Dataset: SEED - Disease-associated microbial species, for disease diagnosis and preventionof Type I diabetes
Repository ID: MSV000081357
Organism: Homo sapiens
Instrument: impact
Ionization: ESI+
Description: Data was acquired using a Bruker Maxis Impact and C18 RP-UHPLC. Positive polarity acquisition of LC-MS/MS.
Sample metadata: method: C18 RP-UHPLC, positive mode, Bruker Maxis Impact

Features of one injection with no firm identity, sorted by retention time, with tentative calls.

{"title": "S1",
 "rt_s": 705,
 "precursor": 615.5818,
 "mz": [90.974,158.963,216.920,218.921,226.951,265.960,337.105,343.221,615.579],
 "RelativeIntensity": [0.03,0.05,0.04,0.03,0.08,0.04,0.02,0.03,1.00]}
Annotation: Likely inorganic or metal-containing ion.

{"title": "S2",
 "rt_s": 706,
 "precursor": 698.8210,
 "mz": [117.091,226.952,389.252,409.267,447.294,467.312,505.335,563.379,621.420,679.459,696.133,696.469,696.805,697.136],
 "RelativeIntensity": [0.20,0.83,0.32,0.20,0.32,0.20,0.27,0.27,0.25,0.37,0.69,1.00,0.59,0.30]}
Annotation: Likely inorganic or metal-containing ion. A better scan would help confirm this.

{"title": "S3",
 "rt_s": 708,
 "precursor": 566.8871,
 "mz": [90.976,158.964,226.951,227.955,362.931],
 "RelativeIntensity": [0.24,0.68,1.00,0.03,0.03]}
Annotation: Likely inorganic or metal-containing ion.

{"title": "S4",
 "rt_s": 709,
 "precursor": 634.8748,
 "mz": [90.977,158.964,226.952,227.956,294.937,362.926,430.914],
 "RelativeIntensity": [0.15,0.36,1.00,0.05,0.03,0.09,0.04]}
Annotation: Likely inorganic or metal-containing ion.

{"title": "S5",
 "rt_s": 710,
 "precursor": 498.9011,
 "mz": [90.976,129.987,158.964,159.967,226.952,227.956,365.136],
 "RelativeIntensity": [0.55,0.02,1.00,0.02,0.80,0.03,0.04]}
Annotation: Reads as salt cluster ion (C7H3O10F6Na6+).

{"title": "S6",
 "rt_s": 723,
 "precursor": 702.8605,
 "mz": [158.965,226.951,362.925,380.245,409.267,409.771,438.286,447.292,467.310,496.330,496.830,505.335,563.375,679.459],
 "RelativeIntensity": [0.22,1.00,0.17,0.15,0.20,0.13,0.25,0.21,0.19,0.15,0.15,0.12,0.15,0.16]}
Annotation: Reads as salt cluster ion (C7H14O21P2Na9+). A better scan would help confirm this.

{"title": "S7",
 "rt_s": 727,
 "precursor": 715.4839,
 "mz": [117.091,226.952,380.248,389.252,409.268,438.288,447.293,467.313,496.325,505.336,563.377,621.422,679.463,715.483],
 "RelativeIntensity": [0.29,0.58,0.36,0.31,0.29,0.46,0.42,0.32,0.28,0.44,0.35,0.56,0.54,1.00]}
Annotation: Losses from the precursor: 2 H2O to 679.463.

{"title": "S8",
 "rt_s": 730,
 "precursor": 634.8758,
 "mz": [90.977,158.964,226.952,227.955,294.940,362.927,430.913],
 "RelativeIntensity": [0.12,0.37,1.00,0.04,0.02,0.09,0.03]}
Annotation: Likely inorganic or metal-containing ion.
